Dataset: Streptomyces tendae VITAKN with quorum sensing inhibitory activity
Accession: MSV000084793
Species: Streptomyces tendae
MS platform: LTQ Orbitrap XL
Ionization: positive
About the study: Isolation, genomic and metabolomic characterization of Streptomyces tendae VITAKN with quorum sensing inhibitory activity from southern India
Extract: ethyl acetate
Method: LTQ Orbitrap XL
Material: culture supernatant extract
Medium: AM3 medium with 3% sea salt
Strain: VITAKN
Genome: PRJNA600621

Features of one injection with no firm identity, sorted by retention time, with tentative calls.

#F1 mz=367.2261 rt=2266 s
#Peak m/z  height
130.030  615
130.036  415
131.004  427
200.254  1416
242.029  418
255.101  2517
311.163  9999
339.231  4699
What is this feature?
Tentative composition C24H31O3+. (p = 0.65).
Peak assignments: 255.101 = C16H15O3+; 311.163 = C20H23O3+; 339.231 = C23H31O2+

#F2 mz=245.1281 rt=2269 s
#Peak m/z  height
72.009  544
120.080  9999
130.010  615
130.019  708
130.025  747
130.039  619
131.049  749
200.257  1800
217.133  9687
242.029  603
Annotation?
[M+H]+ of C14H16N2O2; a weak lead is cyclo(L-Phe-D-Pro), O=C1NC(Cc2ccccc2)C(=O)N2CCCC12 or something close to it. (p = 0.63).
Chance of each structure for C14H16N2O2 [M+H]+: cyclo(L-Phe-D-Pro), O=C1NC(Cc2ccccc2)C(=O)N2CCCC12, p=46%; not listed, p=54%
Peak assignments: 72.009 = C2H2NO2+; 120.080 = C8H10N+; 131.049 = C9H7O+; 217.133 = C13H17N2O+

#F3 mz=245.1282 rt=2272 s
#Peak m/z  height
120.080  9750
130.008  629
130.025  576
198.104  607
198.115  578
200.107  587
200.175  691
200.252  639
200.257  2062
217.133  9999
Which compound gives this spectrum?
[M+H]+ of C14H16N2O2; a weak lead is cyclo(L-Phe-D-Pro), O=C1NC(Cc2ccccc2)C(=O)N2CCCC12 or something close to it. (p = 0.62).
Chance of each structure for C14H16N2O2 [M+H]+: cyclo(L-Phe-D-Pro), O=C1NC(Cc2ccccc2)C(=O)N2CCCC12, p=45%; not listed, p=55%
Peak assignments: 120.080 = C8H10N+; 200.107 = C13H14NO+; 217.133 = C13H17N2O+

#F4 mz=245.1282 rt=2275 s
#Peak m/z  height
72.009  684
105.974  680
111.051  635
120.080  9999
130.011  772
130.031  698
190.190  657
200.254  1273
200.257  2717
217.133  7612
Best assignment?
Tentative composition C14H17N2O2+. (p = 0.79).
Chance of each structure for C14H16N2O2 [M+H]+: cyclo(L-Phe-D-Pro), O=C1NC(Cc2ccccc2)C(=O)N2CCCC12, p=22%; CC1C(=O)N2CCCC2C(=O)N1c1ccccc1, p=5%; not listed, p=73%
Peak assignments: 72.009 = C2H2NO2+; 120.080 = C8H10N+; 217.133 = C13H17N2O+

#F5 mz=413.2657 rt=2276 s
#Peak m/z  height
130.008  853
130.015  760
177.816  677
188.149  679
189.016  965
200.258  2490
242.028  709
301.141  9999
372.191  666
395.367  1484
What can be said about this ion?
[M+Na]+ of C24H38O4; a weak lead is Diisooctyl phthalate, CC(C)CCCCCOC(=O)c1ccccc1C(=O)OCCCCCC(C)C or something close to it. (p = 0.55).
Chance of each structure for C24H38O4 [M+Na]+: Dioctyl Phthalate, CCCCCCCCOC(=O)c1ccccc1C(=O)OCCCCCCCC, p=30%; Diisooctyl phthalate, CC(C)CCCCCOC(=O)c1ccccc1C(=O)OCCCCCC(C)C, p=11%; not listed, p=59%
Peak assignments: 189.016 = C8H6NaO4+; 301.141 = C16H22NaO4+

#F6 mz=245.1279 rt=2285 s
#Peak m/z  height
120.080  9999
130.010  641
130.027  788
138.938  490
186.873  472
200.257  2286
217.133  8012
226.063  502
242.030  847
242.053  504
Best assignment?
Tentative composition C14H17N2O2+. (p = 0.88).
Chance of each structure for C14H16N2O2 [M+H]+: cyclo(L-Phe-D-Pro), O=C1NC(Cc2ccccc2)C(=O)N2CCCC12, p=18%; not listed, p=82%
Peak assignments: 120.080 = C8H10N+; 217.133 = C13H17N2O+

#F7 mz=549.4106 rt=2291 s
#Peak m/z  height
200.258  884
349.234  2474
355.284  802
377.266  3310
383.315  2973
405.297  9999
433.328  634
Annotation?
Likely formula C31H58O6 ([M+Na]+, ion C31H58NaO6+). Likely class: Glycerolipids. (p = 0.98).
Peak assignments: 349.234 = C19H34NaO4+; 355.284 = C21H39O4+; 377.266 = C21H38NaO4+; 383.315 = C23H43O4+; 405.297 = C23H42NaO4+; 433.328 = C25H46NaO4+

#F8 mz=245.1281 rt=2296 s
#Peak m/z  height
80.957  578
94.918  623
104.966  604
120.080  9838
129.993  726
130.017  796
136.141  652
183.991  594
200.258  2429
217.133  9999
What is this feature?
Tentative composition C14H17N2O2+. (p = 0.79).
Chance of each structure for C14H16N2O2 [M+H]+: cyclo(L-Phe-D-Pro), O=C1NC(Cc2ccccc2)C(=O)N2CCCC12, p=43%; CC1C(=O)N2CCCC2C(=O)N1c1ccccc1, p=5%; not listed, p=52%
Peak assignments: 120.080 = C8H10N+; 217.133 = C13H17N2O+

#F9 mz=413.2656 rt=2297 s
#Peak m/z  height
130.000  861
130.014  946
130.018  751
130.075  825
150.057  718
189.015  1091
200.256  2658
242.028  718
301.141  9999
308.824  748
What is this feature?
[M+Na]+ of C24H38O4; a weak lead is Diisooctyl phthalate, CC(C)CCCCCOC(=O)c1ccccc1C(=O)OCCCCCC(C)C or something close to it. (p = 0.63).
Chance of each structure for C24H38O4 [M+Na]+: Dioctyl Phthalate, CCCCCCCCOC(=O)c1ccccc1C(=O)OCCCCCCCC, p=30%; Diisooctyl phthalate, CC(C)CCCCCOC(=O)c1ccccc1C(=O)OCCCCCC(C)C, p=10%; not listed, p=60%
Peak assignments: 189.015 = C8H6NaO4+; 301.141 = C16H22NaO4+

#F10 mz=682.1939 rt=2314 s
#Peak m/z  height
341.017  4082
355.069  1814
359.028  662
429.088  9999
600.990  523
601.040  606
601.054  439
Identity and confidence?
Reads as siloxane background ion. (p = 0.95)

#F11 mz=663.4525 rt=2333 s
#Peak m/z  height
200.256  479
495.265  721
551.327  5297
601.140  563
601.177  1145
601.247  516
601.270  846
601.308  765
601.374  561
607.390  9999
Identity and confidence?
[M+H]+ of C42H63O4P; a weak lead is Tris(2,4-di-tert-butylphenyl)phosphate, CC(C)(C)c1ccc(OP(=O)(Oc2ccc(C(C)(C)C)cc2C(C)(C)C)Oc2ccc(C(C)(C)C)cc2C(C)(C)C)c(C(C)(C)C)c1 or something close to it. (p = 0.65).
Chance of each structure for C42H63O4P [M+H]+: Tris(2,4-di-tert-butylphenyl)phosphate, CC(C)(C)c1ccc(OP(=O)(Oc2ccc(C(C)(C)C)cc2C(C)(C)C)Oc2ccc(C(C)(C)C)cc2C(C)(C)C)c(C(C)(C)C)c1, p=43%; not listed, p=57%
Peak assignments: 495.265 = C30H40O4P+; 551.327 = C34H48O4P+; 607.390 = C38H56O4P+

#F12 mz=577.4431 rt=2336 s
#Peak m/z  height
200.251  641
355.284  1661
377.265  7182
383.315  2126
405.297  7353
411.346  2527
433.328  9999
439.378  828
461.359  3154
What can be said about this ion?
Likely formula C33H62O6 ([M+Na]+, ion C33H62NaO6+). (p = 0.99).
Peak assignments: 355.284 = C21H39O4+; 377.265 = C21H38NaO4+; 383.315 = C23H43O4+; 405.297 = C23H42NaO4+; 411.346 = C25H47O4+; 433.328 = C25H46NaO4+; 439.378 = C27H51O4+; 461.359 = C27H50NaO4+

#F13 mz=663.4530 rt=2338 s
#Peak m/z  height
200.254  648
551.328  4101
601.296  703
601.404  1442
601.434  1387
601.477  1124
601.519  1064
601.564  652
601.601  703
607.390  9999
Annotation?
[M+H]+ of C42H63O4P; a weak lead is Tris(2,4-di-tert-butylphenyl)phosphate, CC(C)(C)c1ccc(OP(=O)(Oc2ccc(C(C)(C)C)cc2C(C)(C)C)Oc2ccc(C(C)(C)C)cc2C(C)(C)C)c(C(C)(C)C)c1 or something close to it. Likely class: Organic phosphoric acids and derivatives. (p = 0.58).
Chance of each structure for C42H63O4P [M+H]+: Tris(2,4-di-tert-butylphenyl)phosphate, CC(C)(C)c1ccc(OP(=O)(Oc2ccc(C(C)(C)C)cc2C(C)(C)C)Oc2ccc(C(C)(C)C)cc2C(C)(C)C)c(C(C)(C)C)c1, p=43%; tris[3,5-di(butan-2-yl)phenyl] phosphate, CCC(C)c1cc(OP(=O)(Oc2cc(C(C)CC)cc(C(C)CC)c2)Oc2cc(C(C)CC)cc(C(C)CC)c2)cc(C(C)CC)c1, p=4%; tris(2,5-ditert-butylphenyl) phosphate, CC(C)(C)c1ccc(C(C)(C)C)c(OP(=O)(Oc2cc(C(C)(C)C)ccc2C(C)(C)C)Oc2cc(C(C)(C)C)ccc2C(C)(C)C)c1, p=3%; not listed, p=50%
Peak assignments: 551.328 = C34H48O4P+; 607.390 = C38H56O4P+

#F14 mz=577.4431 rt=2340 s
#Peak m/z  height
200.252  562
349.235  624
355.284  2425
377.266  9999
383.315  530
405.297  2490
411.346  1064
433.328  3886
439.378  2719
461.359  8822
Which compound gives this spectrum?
Likely formula C33H62O6 ([M+Na]+, ion C33H62NaO6+). Likely class: Glycerolipids. (p = 0.98).
Peak assignments: 349.235 = C19H34NaO4+; 355.284 = C21H39O4+; 377.266 = C21H38NaO4+; 383.315 = C23H43O4+; 405.297 = C23H42NaO4+; 411.346 = C25H47O4+; 433.328 = C25H46NaO4+; 439.378 = C27H51O4+; 461.359 = C27H50NaO4+

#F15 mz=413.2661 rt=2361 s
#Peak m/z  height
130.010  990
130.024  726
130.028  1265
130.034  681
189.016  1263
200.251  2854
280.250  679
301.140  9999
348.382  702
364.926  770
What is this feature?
[M+Na]+ of C24H38O4; a weak lead is Diisooctyl phthalate, CC(C)CCCCCOC(=O)c1ccccc1C(=O)OCCCCCC(C)C or something close to it. (p = 0.63).
Chance of each structure for C24H38O4 [M+Na]+: Dioctyl Phthalate, CCCCCCCCOC(=O)c1ccccc1C(=O)OCCCCCCCC, p=30%; Diisooctyl phthalate, CC(C)CCCCCOC(=O)c1ccccc1C(=O)OCCCCCC(C)C, p=10%; not listed, p=60%
Peak assignments: 189.016 = C8H6NaO4+; 301.140 = C16H22NaO4+

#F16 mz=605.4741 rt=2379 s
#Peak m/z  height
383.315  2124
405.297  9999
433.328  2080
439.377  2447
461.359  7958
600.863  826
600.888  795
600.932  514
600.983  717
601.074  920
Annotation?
Tentative composition C35H66NaO6+.
Peak assignments: 383.315 = C23H43O4+; 405.297 = C23H42NaO4+; 433.328 = C25H46NaO4+; 439.377 = C27H51O4+; 461.359 = C27H50NaO4+

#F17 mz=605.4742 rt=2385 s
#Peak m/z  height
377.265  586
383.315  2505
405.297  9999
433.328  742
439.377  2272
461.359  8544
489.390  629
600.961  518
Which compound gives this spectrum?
Tentative composition C35H66NaO6+.
Peak assignments: 377.265 = C21H38NaO4+; 383.315 = C23H43O4+; 405.297 = C23H42NaO4+; 433.328 = C25H46NaO4+; 439.377 = C27H51O4+; 461.359 = C27H50NaO4+; 489.390 = C29H54NaO4+

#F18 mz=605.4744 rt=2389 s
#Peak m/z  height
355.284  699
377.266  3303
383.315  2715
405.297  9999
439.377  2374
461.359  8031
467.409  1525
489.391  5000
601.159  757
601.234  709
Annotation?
Tentative composition C35H66NaO6+.
Peak assignments: 355.284 = C21H39O4+; 377.266 = C21H38NaO4+; 383.315 = C23H43O4+; 405.297 = C23H42NaO4+; 439.377 = C27H51O4+; 461.359 = C27H50NaO4+; 467.409 = C29H55O4+; 489.391 = C29H54NaO4+

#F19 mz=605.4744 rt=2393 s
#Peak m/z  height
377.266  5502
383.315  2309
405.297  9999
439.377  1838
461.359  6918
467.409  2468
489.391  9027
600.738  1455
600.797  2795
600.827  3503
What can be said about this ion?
Tentative composition C35H66NaO6+. (p = 0.61).
Peak assignments: 377.266 = C21H38NaO4+; 383.315 = C23H43O4+; 405.297 = C23H42NaO4+; 439.377 = C27H51O4+; 461.359 = C27H50NaO4+; 467.409 = C29H55O4+; 489.391 = C29H54NaO4+

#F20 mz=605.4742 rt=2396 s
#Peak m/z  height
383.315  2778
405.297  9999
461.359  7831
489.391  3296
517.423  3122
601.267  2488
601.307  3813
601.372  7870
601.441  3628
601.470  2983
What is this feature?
Tentative composition C35H66NaO6+.

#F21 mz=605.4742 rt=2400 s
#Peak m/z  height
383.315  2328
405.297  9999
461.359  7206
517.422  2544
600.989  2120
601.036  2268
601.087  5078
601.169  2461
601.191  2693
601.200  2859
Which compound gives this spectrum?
Tentative composition C35H66NaO6+. Some main peaks are unassigned, so the spectrum may be mixed.

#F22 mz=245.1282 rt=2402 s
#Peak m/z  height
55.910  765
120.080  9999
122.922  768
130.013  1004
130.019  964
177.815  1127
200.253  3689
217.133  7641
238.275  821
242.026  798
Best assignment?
Tentative composition C14H17N2O2+. (p = 0.79).
Chance of each structure for C14H16N2O2 [M+H]+: cyclo(L-Phe-D-Pro), O=C1NC(Cc2ccccc2)C(=O)N2CCCC12, p=27%; not listed, p=73%
Peak assignments: 120.080 = C8H10N+; 217.133 = C13H17N2O+

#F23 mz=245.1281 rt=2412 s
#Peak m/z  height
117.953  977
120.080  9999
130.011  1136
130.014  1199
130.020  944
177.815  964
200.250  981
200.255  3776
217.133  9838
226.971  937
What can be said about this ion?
Tentative composition C14H17N2O2+. (p = 0.79).
Chance of each structure for C14H16N2O2 [M+H]+: cyclo(L-Phe-D-Pro), O=C1NC(Cc2ccccc2)C(=O)N2CCCC12, p=21%; not listed, p=79%
Peak assignments: 120.080 = C8H10N+; 217.133 = C13H17N2O+

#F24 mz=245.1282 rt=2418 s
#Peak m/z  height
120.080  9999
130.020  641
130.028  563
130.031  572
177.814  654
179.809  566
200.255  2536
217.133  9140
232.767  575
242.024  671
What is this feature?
Tentative composition C14H17N2O2+. (p = 0.79).
Chance of each structure for C14H16N2O2 [M+H]+: cyclo(L-Phe-D-Pro), O=C1NC(Cc2ccccc2)C(=O)N2CCCC12, p=34%; CC1C(=O)N2CCCC2C(=O)N1c1ccccc1, p=4%; not listed, p=62%
Peak assignments: 120.080 = C8H10N+; 217.133 = C13H17N2O+

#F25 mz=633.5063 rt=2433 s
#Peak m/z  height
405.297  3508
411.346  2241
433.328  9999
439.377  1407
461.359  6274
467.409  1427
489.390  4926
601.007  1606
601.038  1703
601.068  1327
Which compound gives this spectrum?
Tentative composition C37H70NaO6+.
Peak assignments: 405.297 = C23H42NaO4+; 411.346 = C25H47O4+; 433.328 = C25H46NaO4+; 439.377 = C27H51O4+; 461.359 = C27H50NaO4+; 467.409 = C29H55O4+; 489.390 = C29H54NaO4+

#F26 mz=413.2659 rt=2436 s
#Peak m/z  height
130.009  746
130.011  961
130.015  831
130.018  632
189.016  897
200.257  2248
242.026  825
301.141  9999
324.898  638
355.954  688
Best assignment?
[M+Na]+ of C24H38O4; a weak lead is Diisooctyl phthalate, CC(C)CCCCCOC(=O)c1ccccc1C(=O)OCCCCCC(C)C or something close to it. (p = 0.63).
Chance of each structure for C24H38O4 [M+Na]+: Dioctyl Phthalate, CCCCCCCCOC(=O)c1ccccc1C(=O)OCCCCCCCC, p=30%; Diisooctyl phthalate, CC(C)CCCCCOC(=O)c1ccccc1C(=O)OCCCCCC(C)C, p=10%; not listed, p=60%
Peak assignments: 189.016 = C8H6NaO4+; 301.141 = C16H22NaO4+

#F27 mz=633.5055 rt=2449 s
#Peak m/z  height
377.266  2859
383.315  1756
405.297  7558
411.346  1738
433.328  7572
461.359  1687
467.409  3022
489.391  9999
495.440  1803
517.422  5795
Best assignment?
Tentative composition C37H70NaO6+.
Peak assignments: 377.266 = C21H38NaO4+; 383.315 = C23H43O4+; 405.297 = C23H42NaO4+; 411.346 = C25H47O4+; 433.328 = C25H46NaO4+; 461.359 = C27H50NaO4+; 467.409 = C29H55O4+; 489.391 = C29H54NaO4+; 495.440 = C31H59O4+; 517.422 = C31H58NaO4+

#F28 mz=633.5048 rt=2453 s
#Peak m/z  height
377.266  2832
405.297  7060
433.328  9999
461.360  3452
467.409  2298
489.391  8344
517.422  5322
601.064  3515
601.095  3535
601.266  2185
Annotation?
Tentative composition C37H70NaO6+.
Peak assignments: 377.266 = C21H38NaO4+; 405.297 = C23H42NaO4+; 433.328 = C25H46NaO4+; 461.360 = C27H50NaO4+; 467.409 = C29H55O4+; 489.391 = C29H54NaO4+; 517.422 = C31H58NaO4+

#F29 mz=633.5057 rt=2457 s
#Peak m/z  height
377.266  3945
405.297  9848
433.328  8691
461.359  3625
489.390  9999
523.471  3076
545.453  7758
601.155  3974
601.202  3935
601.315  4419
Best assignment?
Tentative composition C37H70NaO6+.
Peak assignments: 377.266 = C21H38NaO4+; 405.297 = C23H42NaO4+; 433.328 = C25H46NaO4+; 461.359 = C27H50NaO4+; 489.390 = C29H54NaO4+; 523.471 = C33H63O4+

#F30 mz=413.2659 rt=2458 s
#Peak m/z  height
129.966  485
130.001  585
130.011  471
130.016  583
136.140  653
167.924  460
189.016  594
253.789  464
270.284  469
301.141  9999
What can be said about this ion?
[M+Na]+ of C24H38O4; a weak lead is Diisooctyl phthalate, CC(C)CCCCCOC(=O)c1ccccc1C(=O)OCCCCCC(C)C or something close to it. Likely class: Benzene and substituted derivatives. (p = 0.63).
Chance of each structure for C24H38O4 [M+Na]+: Dioctyl Phthalate, CCCCCCCCOC(=O)c1ccccc1C(=O)OCCCCCCCC, p=30%; Diisooctyl phthalate, CC(C)CCCCCOC(=O)c1ccccc1C(=O)OCCCCCC(C)C, p=5%; not listed, p=65%
Peak assignments: 189.016 = C8H6NaO4+; 301.141 = C16H22NaO4+

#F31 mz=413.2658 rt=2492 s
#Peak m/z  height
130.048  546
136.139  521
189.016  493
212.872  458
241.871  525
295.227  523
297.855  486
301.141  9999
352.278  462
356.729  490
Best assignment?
[M+Na]+ of C24H38O4; a weak lead is Diisooctyl phthalate, CC(C)CCCCCOC(=O)c1ccccc1C(=O)OCCCCCC(C)C or something close to it. (p = 0.55).
Chance of each structure for C24H38O4 [M+Na]+: Dioctyl Phthalate, CCCCCCCCOC(=O)c1ccccc1C(=O)OCCCCCCCC, p=30%; Diisooctyl phthalate, CC(C)CCCCCOC(=O)c1ccccc1C(=O)OCCCCCC(C)C, p=6%; not listed, p=64%
Peak assignments: 189.016 = C8H6NaO4+; 295.227 = C18H31O3+; 301.141 = C16H22NaO4+

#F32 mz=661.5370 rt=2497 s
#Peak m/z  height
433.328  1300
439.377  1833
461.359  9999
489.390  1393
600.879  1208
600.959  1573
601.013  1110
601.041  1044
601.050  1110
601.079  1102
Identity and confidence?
Tentative composition C39H74NaO6+. (p = 0.55).
Peak assignments: 433.328 = C25H46NaO4+; 439.377 = C27H51O4+; 461.359 = C27H50NaO4+; 489.390 = C29H54NaO4+

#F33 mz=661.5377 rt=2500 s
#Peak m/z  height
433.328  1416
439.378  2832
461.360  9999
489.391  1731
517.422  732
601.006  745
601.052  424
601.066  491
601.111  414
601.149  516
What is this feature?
Tentative composition C39H74NaO6+.
Peak assignments: 433.328 = C25H46NaO4+; 439.378 = C27H51O4+; 461.360 = C27H50NaO4+; 489.391 = C29H54NaO4+; 517.422 = C31H58NaO4+

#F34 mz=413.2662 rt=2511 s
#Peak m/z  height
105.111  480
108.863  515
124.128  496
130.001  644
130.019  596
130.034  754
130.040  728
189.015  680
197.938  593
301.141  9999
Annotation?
Tentative composition C24H38NaO4+. (p = 0.69).
Chance of each structure for C24H38O4 [M+Na]+: Dioctyl Phthalate, CCCCCCCCOC(=O)c1ccccc1C(=O)OCCCCCCCC, p=30%; Diisooctyl phthalate, CC(C)CCCCCOC(=O)c1ccccc1C(=O)OCCCCCC(C)C, p=17%; not listed, p=53%
Peak assignments: 189.015 = C8H6NaO4+; 301.141 = C16H22NaO4+
